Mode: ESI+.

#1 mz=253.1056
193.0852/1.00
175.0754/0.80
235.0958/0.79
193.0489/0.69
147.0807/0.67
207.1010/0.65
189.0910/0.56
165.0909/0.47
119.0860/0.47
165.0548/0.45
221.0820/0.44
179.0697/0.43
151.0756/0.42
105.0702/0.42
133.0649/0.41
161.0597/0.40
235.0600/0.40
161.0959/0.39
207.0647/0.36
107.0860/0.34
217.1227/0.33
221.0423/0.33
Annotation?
The ion is C13H17O5+. This scan alone may not settle the call. (p = 0.92). Observed at 3.3 min.

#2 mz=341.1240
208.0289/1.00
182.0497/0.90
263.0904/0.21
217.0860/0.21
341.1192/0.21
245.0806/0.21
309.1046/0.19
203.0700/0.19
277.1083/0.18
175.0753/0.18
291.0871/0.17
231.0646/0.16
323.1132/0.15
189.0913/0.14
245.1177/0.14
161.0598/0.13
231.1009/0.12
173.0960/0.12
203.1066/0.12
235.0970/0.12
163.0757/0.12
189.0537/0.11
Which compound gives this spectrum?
Fragment formulas: 245.0806 C14H13O4+, 217.0860 C13H13O3+. Ion C16H21O8+, likely [M+H]+ of C16H20O8; structure open. (p = 0.76). Observed at 3.3 min.

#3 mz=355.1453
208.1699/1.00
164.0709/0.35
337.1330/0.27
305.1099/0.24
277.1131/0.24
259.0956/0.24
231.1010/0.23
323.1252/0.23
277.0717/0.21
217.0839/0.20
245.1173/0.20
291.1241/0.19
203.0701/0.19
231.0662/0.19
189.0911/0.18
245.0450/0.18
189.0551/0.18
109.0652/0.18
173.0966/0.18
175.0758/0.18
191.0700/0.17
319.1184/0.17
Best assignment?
Reads as metal adduct ion. (p = 0.52). Observed at 3.4 min.

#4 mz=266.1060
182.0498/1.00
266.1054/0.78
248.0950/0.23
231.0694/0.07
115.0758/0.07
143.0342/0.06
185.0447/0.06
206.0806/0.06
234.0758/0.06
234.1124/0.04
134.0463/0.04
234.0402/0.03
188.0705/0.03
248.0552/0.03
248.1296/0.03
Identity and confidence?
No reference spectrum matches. Ranked ion formulas (unconfirmed): C10H20NO5S+ (score 0.82, explains 51%). Top candidate: [M+H]+ of C10H19NO5S. Fragments with one fitting formula: 115.0758 C6H11O2+. Observed at 3.4 min.

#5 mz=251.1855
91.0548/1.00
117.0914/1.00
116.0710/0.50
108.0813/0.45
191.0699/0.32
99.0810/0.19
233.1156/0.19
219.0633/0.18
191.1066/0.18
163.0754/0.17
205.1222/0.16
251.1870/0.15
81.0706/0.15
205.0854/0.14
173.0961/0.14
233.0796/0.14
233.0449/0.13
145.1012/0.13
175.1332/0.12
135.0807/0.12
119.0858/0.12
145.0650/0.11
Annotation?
The ion is C12H27O5+. This scan alone may not settle the call. Observed at 3.4 min.

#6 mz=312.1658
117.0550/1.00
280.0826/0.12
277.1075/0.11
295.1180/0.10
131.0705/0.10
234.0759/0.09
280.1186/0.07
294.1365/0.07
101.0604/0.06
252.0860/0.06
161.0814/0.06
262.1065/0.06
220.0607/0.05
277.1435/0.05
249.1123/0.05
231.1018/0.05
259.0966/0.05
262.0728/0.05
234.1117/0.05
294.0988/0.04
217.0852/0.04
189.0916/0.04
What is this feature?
Fragment formulas: 161.0814 C7H13O4+, 131.0705 C6H11O3+, 117.0550 C5H9O3+, 101.0604 C5H9O2+. Ion C12H26NO8+, likely [M+NH4]+ of C12H22O8; structure open. (p = 0.87). Observed at 3.4 min.
Possible structures for C12H22O8 [M+NH4]+ (probability): COC(=O)COCCOCCOCCOCC(=O)OC, p=16%; O=C(O)CCOCCOCCOCCOCCC(=O)O, p=6%; something else, p=78%

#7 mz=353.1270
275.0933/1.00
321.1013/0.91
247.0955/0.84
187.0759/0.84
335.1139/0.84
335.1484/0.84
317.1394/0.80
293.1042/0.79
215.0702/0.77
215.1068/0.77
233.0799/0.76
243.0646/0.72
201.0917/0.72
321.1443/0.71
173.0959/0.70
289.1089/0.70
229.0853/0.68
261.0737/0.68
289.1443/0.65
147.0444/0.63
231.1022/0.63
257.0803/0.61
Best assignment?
Reads as metal adduct ion. (p = 0.63). Observed at 3.4 min.

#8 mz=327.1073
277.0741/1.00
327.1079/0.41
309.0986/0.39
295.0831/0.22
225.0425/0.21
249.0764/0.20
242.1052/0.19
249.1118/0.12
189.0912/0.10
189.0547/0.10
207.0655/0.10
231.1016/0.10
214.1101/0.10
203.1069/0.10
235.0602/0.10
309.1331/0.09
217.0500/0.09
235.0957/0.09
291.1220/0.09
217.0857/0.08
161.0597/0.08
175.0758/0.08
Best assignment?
The ion is C15H19O8+. Possibly formed in the source. Observed at 3.4 min.

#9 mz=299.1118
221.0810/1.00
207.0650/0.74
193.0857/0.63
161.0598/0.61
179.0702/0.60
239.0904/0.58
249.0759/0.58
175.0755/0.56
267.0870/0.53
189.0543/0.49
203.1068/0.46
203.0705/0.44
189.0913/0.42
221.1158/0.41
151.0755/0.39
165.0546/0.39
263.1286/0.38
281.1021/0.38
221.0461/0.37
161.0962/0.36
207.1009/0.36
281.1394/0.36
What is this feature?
Main product ions: 221.0810 C12H13O4+, 207.0650 C11H11O4+. Ion C14H19O7+, likely [M+H]+ of C14H18O7; structure open. (p = 0.89). Observed at 3.4 min.

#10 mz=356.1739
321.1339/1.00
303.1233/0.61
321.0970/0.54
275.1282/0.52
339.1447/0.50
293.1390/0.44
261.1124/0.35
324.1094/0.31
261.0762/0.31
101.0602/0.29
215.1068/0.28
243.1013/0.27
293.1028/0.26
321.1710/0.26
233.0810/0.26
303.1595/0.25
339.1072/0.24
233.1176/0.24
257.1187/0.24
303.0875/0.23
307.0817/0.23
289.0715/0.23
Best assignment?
Reads as calcium adduct ion (CaC13H32O8+). (p = 0.91). Observed at 3.4 min.

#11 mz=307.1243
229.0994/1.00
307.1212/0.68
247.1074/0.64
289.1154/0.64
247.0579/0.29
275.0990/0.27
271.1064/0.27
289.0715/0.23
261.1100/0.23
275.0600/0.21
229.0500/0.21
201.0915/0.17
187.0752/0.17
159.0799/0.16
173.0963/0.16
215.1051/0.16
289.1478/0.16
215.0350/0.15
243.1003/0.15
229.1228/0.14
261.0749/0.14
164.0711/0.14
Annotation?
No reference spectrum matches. Formula: undetermined. Mass differences fit H2O to 289.1154, CH4O to 275.0990. Observed at 3.4 min.

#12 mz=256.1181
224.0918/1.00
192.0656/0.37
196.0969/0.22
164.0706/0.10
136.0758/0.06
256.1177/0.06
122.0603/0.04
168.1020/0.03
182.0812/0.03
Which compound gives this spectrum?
Reads as calcium adduct ion (CaC9H23NO3Na+). (p = 0.58). Observed at 3.4 min.

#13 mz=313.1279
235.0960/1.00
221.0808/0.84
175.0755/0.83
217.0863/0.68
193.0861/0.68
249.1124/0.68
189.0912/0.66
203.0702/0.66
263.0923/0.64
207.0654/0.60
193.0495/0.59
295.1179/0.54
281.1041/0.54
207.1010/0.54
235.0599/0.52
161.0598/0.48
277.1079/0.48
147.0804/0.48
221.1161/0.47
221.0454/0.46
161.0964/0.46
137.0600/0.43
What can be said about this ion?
Fragments: 221.0808 C12H13O4+, 217.0863 C13H13O3+, 175.0755 C11H11O2+. Ion C15H21O7+, likely [M+H]+ of C15H20O7; structure open. (p = 0.93). Observed at 3.5 min.

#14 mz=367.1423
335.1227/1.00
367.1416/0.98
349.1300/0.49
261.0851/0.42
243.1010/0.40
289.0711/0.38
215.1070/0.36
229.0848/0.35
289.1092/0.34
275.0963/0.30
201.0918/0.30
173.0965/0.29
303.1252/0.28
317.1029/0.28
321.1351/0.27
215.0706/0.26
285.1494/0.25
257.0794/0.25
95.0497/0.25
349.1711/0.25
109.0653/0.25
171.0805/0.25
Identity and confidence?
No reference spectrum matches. Formula: undetermined. Fragments with one fitting formula: 109.0653 C7H9O+, 95.0497 C6H7O+. Observed at 3.5 min.

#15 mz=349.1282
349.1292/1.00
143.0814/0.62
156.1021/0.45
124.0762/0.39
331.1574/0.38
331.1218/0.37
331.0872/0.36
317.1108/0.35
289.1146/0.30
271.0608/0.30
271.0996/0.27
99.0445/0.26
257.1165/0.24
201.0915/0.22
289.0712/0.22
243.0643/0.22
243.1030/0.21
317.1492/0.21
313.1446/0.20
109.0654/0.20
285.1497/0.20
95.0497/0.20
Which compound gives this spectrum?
Tentative composition C18H21O7+. (p = 0.58). Observed at 3.5 min.

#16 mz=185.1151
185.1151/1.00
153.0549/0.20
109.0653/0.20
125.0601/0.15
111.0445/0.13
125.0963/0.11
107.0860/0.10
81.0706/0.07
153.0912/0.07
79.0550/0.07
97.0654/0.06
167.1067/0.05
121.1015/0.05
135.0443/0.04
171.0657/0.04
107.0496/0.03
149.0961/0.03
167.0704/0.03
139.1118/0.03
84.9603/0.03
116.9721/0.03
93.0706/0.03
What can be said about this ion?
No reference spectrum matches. Formula: undetermined. Fragments with one fitting formula: 109.0653 C7H9O+. Observed at 3.5 min.

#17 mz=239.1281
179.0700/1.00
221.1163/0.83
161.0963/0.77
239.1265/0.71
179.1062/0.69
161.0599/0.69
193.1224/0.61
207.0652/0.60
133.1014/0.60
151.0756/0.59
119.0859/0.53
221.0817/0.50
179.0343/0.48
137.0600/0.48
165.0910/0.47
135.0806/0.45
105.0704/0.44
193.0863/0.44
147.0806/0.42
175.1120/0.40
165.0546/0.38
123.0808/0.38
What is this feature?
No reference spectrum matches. Formula: undetermined. Mass differences fit CH2O2 to 193.1224, C2H6O to 193.0863, CH2O2 + H2O to 175.1120. Fragments with one fitting formula: 133.1014 C10H13+, 119.0859 C9H11+, 105.0704 C8H9+. Observed at 3.6 min.

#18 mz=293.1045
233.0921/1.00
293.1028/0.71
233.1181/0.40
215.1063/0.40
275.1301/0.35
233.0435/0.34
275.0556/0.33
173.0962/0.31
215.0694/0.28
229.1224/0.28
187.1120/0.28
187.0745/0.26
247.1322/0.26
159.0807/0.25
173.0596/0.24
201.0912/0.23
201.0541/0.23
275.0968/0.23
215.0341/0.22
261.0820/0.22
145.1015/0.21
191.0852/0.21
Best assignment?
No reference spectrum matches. Formula: undetermined. Fragments with one fitting formula: 145.1015 C11H13+. Observed at 3.6 min.

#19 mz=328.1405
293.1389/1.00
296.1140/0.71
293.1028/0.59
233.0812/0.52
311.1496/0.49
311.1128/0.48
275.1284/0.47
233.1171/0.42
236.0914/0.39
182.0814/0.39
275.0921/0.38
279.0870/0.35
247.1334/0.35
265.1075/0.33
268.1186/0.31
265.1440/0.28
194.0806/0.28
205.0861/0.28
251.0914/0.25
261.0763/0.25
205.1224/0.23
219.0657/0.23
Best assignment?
Peaks explained: 311.1128 C15H19O7+, 296.1140 C14H18NO6+, 293.1028 C15H17O6+, 233.0812 C13H13O4+. Tentative composition C15H22NO7+. (p = 0.79). Observed at 3.6 min.

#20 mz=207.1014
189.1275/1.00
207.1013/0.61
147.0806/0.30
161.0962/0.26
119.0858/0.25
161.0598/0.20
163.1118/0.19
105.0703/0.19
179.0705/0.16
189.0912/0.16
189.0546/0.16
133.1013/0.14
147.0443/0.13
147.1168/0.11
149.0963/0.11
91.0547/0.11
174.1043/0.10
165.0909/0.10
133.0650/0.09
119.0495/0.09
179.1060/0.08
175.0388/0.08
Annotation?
Peaks explained: 161.0962 C11H13O+, 161.0598 C10H9O2+, 147.0806 C10H11O+, 119.0858 C9H11+. The ion is C12H15O3+. (p = 0.99). Observed at 3.6 min.

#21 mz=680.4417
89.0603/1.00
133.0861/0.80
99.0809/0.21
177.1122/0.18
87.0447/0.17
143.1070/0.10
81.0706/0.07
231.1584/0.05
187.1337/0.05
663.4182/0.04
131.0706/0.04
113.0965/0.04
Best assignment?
Main product ions: 177.1122 C8H17O4+, 133.0861 C6H13O3+, 99.0809 C6H11O+, 89.0603 C4H9O2+. [M+NH4]+ of C30H62O15; a weak lead is OCCOCCOCCOCCOCCOCCOCCCCOCCOCCOCCOCCOCCOCCOCCO or something close to it. Class: Organooxygen compounds. (p = 0.52). Observed at 3.7 min.
Possible structures for C30H62O15 [M+NH4]+ (probability): CCOCCOCCOCCOCCOCCOCCOCCOCCOCCOCCOCCOCCOCCOCCO, p=30%; OCCOCCOCCOCCOCCOCCOCCCCOCCOCCOCCOCCOCCOCCOCCO, p=17%; something else, p=53%

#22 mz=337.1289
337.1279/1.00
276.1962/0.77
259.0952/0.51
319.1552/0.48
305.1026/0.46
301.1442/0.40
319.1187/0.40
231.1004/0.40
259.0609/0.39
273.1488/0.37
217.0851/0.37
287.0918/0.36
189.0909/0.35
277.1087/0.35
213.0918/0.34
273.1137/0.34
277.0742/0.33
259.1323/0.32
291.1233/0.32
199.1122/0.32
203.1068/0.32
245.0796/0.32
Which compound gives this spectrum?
Tentative composition C17H21O7+. This scan alone may not settle the call. (p = 0.77). Observed at 3.7 min.

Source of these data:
Organisms in the study include: Drosophila, Pheidole megacephala, Stachytarpheta cayennensis, Colpomenia sinuosa
Mass spectrometer: Q Exactive
Latitude and longitude as deposited: 21.64 N, 158.06 W
Extract: methanol (100%)
Method: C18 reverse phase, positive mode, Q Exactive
Material: seawater dissolved organic matter
Project: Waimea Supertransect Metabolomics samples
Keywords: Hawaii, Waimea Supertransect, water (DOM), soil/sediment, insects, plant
